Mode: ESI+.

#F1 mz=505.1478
343.093 [10000] (C17H15N2O6+), 505.143 [2336] (precursor), 297.086 [2274] (C16H13N2O4+), 344.094 [1144], 269.089 [905], 315.101 [652] (C21H15O3+), 345.095 [604], 298.084 [540]
Call: C23H25N2O11+; most likely C23H24N2O11 as [M+H]+. No structure assigned. (p = 0.83). RT = 2.5 min.
Candidates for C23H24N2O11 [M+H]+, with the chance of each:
- O=C(O)c1cc(C=CN2CCc3cc(OC4OC(CO)C(O)C(O)C4O)c(O)cc32)cc(C(=O)O)n1: 0.11
- O=C(O)c1cc(C=CN2c3cc(O)c(OC4OC(CO)C(O)C(O)C4O)cc3CC2C(=O)O)ccn1: 0.10
- none of these: 0.79

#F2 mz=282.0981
138.056 [10000] (C7H8NO2+), 110.061 [7222] (C6H8NO+), 92.052 [1908], 120.048 [1245], 85.029 [968] (C4H5O2+), 139.055 [594] (C11H7+), 111.066 [484]
Call: Best ion formula, uncertain: C13H16NO6+. (p = 0.70). RT = 3.2 min

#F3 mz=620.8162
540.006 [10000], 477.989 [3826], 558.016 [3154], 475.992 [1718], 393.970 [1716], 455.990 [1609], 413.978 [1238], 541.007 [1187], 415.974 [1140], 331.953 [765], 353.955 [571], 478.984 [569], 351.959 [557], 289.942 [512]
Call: Likely inorganic or metal-containing ion. (p = 0.80). RT = 3.4 min

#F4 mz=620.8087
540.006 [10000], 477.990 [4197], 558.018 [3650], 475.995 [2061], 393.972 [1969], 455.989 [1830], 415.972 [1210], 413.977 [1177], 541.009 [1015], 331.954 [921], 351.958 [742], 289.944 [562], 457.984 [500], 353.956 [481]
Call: Likely inorganic or metal-containing ion. (p = 0.80). RT = 3.4 min

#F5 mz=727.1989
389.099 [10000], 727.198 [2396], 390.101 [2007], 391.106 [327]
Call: Best ion formula, uncertain: C32H36N2NaO16+. This ion alone may not settle the call. (p = 0.58). RT = 3.6 min

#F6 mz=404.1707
207.066 [10000] (C11H11O4+), 175.038 [8662] (C10H7O3+), 147.043 [3347] (C9H7O2+), 119.049 [2123] (C8H7O+), 176.043 [1162], 208.068 [1148], 181.084 [650], 148.049 [478], 157.042 [432], 120.054 [410], 179.067 [382], 91.055 [345], 207.023 [260], 164.040 [223]
Call: Best ion formula, uncertain: C21H26NO7+. This ion alone may not settle the call. (p = 0.63). RT = 4.5 min

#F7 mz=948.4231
205.097 [10000] (C11H13N2O2+), 302.151 [5913] (C16H20N3O3+), 188.071 [5698] (C11H10NO2+), 373.187 [5537], 560.249 [5005], 257.128 [3757] (C15H17N2O2+), 285.123 [3262] (C16H17N2O3+), 948.423 [2661] (precursor), 136.076 [2590] (C8H10NO+), 328.165 [2416], 276.133 [2045], 159.092 [1926] (C10H11N2+), 561.253 [1862], 577.280 [1732]
Call: Best ion formula, uncertain: C49H58N9O11+. (p = 0.72). RT = 4.8 min

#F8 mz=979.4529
979.448 [10000] (precursor), 361.039 [9556], 977.438 [1969], 641.406 [1869], 362.044 [1575], 440.362 [1205], 439.357 [983], 203.020 [979] (C7H7O7+), 642.404 [925], 191.178 [692], 199.022 [534] (C6H8NaO6+), 379.051 [427], 377.035 [409], 817.427 [323]
Call: Likely Betavulgaroside III, CC1(C)CCC2(C(=O)OC3OC(CO)C(O)C(O)C3O)CCC3(C)C(=CCC4C5(C)CCC(OC6OC(C(=O)O)C(O)C(OC(OCC(=O)O)C(O)C(=O)O)C6O)C(C)(C)C5CCC43C)C2C1 or a close isomer (C47H72O20, [M+Na]+). Likely class: Prenol lipids. (p = 0.77). RT = 5.5 min.
Candidates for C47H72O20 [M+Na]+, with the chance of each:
- Betavulgaroside III, CC1(C)CCC2(C(=O)OC3OC(CO)C(O)C(O)C3O)CCC3(C)C(=CCC4C5(C)CCC(OC6OC(C(=O)O)C(O)C(OC(OCC(=O)O)C(O)C(=O)O)C6O)C(C)(C)C5CCC43C)C2C1: 0.77
- none of these: 0.23

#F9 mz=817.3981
361.037 [10000] (C11H14NaO12+), 817.395 [7373] (precursor), 815.382 [1681], 203.017 [1528] (C5H8NaO7+), 362.040 [1037], 379.039 [716], 377.031 [428], 363.043 [342], 199.023 [335], 440.353 [324], 241.038 [310], 205.195 [296], 697.403 [278]
Call: Likely Betavulgaroside IV, CC1(C)CCC2(C(=O)O)CCC3(C)C(=CCC4C5(C)CCC(OC6OC(C(=O)O)C(O)C(OC(OCC(=O)O)C(O)C(=O)O)C6O)C(C)(C)C5CCC43C)C2C1 or a close isomer (C41H62O15, [M+Na]+). Likely class: Prenol lipids. (p = 0.70). RT = 6.5 min.
Candidates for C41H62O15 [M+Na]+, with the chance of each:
- Betavulgaroside IV, CC1(C)CCC2(C(=O)O)CCC3(C)C(=CCC4C5(C)CCC(OC6OC(C(=O)O)C(O)C(OC(OCC(=O)O)C(O)C(=O)O)C6O)C(C)(C)C5CCC43C)C2C1: 0.70
- none of these: 0.30

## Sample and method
Source given for the study: food metagenome
Instrument: maXis
Extract: ethanol-water (9:1)
Food category: beverage_alcoholic
Setting: liquid
Material: beverage
Method: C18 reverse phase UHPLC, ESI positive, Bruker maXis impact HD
Dataset: GFOP - Food - Beverage - Data set 1
Repository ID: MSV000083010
